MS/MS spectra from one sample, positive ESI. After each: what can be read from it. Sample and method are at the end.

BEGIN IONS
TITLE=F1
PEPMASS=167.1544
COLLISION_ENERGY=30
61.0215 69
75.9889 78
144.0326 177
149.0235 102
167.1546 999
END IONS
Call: Best ion formula, uncertain: C10H19N2+. The spectrum may be mixed. Eluted at 0.9 min.

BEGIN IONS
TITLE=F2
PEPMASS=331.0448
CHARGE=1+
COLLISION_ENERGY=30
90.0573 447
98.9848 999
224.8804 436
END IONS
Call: Best ion formula, uncertain: C10H12N4O7P+. Another ion of the same compound would help confirm this. (p = 0.62). Eluted at 0.9 min.
Peak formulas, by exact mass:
98.9848 H4O4P+

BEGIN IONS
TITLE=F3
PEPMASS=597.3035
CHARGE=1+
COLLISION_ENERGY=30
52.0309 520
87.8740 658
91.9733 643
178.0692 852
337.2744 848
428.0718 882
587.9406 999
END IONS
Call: Best ion formula, uncertain: C27H50O12P+. Eluted at 0.9 min.

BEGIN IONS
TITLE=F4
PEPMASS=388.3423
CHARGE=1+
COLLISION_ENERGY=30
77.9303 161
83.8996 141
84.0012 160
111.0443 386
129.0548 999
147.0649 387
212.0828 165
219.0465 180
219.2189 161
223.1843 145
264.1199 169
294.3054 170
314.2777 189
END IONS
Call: Ion C22H46NO4+, likely [M+NH4]+ of C22H42O4; structure open. Eluted at 1.0 min.

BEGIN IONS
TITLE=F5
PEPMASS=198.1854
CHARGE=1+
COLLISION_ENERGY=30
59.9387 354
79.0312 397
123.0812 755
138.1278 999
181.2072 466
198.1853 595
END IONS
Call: Best ion formula, uncertain: C12H24NO+. Some main peaks are unassigned, so the spectrum may be mixed. Eluted at 1.0 min.

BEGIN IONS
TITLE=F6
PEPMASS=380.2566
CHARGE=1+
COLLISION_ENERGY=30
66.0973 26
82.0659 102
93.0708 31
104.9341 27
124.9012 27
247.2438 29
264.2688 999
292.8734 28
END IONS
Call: The ion is C18H39NO5P+. A better scan would help confirm this. Some main peaks are unassigned, so the spectrum may be mixed. Eluted at 1.1 min.

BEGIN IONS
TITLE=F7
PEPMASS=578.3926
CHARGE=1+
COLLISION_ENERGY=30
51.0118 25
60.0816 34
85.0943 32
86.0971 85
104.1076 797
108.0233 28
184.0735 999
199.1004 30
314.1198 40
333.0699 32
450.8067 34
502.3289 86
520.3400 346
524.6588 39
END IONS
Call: No formula scored well. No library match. Eluted at 1.2 min.

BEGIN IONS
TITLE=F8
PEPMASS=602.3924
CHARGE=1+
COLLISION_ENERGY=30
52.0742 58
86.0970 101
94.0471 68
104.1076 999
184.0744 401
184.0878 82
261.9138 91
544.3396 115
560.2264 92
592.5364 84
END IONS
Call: No formula scored well. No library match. Eluted at 1.2 min.

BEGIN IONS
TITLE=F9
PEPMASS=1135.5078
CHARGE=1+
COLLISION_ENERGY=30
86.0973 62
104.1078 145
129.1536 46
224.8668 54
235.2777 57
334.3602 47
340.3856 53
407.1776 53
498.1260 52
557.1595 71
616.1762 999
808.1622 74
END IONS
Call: No formula scored well. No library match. Eluted at 1.2 min.

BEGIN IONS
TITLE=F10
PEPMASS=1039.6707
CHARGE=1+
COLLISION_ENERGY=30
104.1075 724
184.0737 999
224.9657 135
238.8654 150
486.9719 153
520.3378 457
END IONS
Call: Best ion formula, uncertain: C52H101N2O14P2+. (p = 0.84). Eluted at 1.3 min.
Peak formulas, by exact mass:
184.0737 C5H15NO4P+
104.1075 C5H14NO+

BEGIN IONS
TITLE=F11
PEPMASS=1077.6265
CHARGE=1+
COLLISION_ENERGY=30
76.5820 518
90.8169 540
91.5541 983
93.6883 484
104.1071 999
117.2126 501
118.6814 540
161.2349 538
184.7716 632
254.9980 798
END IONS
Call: Best ion formula, uncertain: C52H100KN2O14P2+. Another ion of the same compound would help confirm this. Some main peaks are unassigned, so the spectrum may be mixed. Eluted at 1.3 min.

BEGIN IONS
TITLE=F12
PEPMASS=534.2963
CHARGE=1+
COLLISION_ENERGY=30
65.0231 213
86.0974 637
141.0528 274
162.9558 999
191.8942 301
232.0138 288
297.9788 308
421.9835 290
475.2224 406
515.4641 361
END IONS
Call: The ion is C24H50KNO7P+. Another ion of the same compound would help confirm this. Eluted at 1.3 min.

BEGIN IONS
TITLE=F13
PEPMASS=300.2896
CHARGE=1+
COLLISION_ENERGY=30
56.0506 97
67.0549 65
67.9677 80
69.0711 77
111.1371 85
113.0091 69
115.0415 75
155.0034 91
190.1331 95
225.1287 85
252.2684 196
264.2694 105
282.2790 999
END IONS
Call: Ion C18H38NO2+, likely [M+H]+ of C18H37NO2; structure open. Eluted at 1.4 min.

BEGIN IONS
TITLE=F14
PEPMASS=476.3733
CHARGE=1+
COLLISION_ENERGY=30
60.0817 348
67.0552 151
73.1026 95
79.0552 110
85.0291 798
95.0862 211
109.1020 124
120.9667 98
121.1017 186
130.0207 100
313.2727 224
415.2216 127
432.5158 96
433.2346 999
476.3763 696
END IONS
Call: The ion is C29H50NO4+. Likely class: Fatty Acyls. (p = 0.99). Eluted at 1.5 min.
Peak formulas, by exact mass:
476.3763 C29H50NO4+ (precursor)
121.1017 C9H13+
109.1020 C8H13+
95.0862 C7H11+
85.0291 C4H5O2+
79.0552 C6H7+
73.1026 C5H13+
67.0552 C5H7+
60.0817 C3H10N+

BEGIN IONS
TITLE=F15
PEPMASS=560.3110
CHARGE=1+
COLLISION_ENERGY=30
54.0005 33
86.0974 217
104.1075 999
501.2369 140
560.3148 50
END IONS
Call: Probably LPC 18:1, C26H52NO7P, as [M+K]+. (p = 0.89). Eluted at 1.5 min.
Peak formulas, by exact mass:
560.3148 C26H52KNO7P+ (precursor)
104.1075 C5H14NO+
86.0974 C5H12N+

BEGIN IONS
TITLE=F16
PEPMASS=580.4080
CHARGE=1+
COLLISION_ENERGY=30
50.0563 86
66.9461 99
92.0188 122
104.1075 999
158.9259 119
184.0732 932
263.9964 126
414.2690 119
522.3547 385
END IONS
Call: Best ion formula, uncertain: C28H59N3O7P+. (p = 0.74). Eluted at 1.5 min.
Peak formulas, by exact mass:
184.0732 C7H10N3O3+
104.1075 C5H14NO+

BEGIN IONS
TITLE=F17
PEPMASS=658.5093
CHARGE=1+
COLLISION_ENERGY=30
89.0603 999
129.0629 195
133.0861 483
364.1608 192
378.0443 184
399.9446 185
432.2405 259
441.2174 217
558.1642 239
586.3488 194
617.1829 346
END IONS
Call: Ion C33H72NO11+, likely [M+NH4]+ of C33H68O11; structure open. Eluted at 1.5 min.

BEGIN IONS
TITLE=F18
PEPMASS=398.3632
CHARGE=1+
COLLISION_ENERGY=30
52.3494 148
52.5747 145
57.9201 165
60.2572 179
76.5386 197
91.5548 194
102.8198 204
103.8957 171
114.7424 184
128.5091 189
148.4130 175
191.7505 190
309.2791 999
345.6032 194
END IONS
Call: Best ion formula, uncertain: C24H48NO3+. Some main peaks are unassigned, so the spectrum may be mixed. Eluted at 1.6 min.

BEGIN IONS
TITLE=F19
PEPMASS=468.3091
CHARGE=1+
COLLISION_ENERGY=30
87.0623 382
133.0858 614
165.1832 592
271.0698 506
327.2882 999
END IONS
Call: Best ion formula, uncertain: C22H47NO7P+. Eluted at 1.6 min.

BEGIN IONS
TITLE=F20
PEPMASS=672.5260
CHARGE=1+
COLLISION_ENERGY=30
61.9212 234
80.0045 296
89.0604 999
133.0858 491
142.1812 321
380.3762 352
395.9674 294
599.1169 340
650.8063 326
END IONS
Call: Best ion formula, uncertain: C34H74NO11+. Eluted at 1.7 min.

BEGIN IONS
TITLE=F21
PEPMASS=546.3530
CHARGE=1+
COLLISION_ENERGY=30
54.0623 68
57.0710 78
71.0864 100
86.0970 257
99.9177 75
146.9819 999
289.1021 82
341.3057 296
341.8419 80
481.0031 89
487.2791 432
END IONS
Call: Ion C26H54NNaO7P+, likely [M+Na]+ of C26H54NO7P; structure open. (p = 0.96). Eluted at 1.7 min.
Peak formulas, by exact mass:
341.3057 C21H41O3+
146.9819 C2H5NaO4P+
86.0970 C5H12N+
71.0864 C5H11+
57.0710 C4H9+

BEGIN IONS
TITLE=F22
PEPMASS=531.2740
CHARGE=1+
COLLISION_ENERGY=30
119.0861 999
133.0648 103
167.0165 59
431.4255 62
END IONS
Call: Best ion formula, uncertain: C33H39O6+. (p = 0.59). Eluted at 1.7 min.
Peak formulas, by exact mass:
133.0648 C9H9O+
119.0861 C9H11+

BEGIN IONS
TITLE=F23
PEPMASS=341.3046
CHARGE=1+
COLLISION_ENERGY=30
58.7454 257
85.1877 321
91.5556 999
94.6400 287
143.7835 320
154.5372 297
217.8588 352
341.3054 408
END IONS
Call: The ion is C21H41O3+. A better scan would help confirm this. Some main peaks are unassigned, so the spectrum may be mixed. Eluted at 1.8 min.

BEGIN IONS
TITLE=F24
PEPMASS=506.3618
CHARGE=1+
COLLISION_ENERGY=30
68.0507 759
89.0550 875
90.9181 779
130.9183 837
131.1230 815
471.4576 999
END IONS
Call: Best ion formula, uncertain: C26H53NO6P+. A better scan would help confirm this. Some main peaks are unassigned, so the spectrum may be mixed. Eluted at 1.8 min.

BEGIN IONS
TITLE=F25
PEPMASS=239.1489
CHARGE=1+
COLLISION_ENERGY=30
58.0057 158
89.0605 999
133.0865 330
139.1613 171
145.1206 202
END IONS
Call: [M+H]+ of C10H22O6; best candidate, uncertain: pentaethylene glycol, OCCOCCOCCOCCOCCO. (p = 0.67) The spectrum may be mixed. Eluted at 1.8 min.
Ranked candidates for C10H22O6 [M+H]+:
pentaethylene glycol, OCCOCCOCCOCCOCCO 0.67
something else 0.33
Peak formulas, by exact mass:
133.0865 C6H13O3+
89.0605 C4H9O2+

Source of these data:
Source: Homo sapiens
Mass spectrometer: Thermo Q Exactive Orbitrap
Extract: methanol
Method: reversed-phase C18, positive mode
Material: whole blood
Clinical group: healthy control
Sample metadata: sample source: Whole blood; disease state: Healthy control
Data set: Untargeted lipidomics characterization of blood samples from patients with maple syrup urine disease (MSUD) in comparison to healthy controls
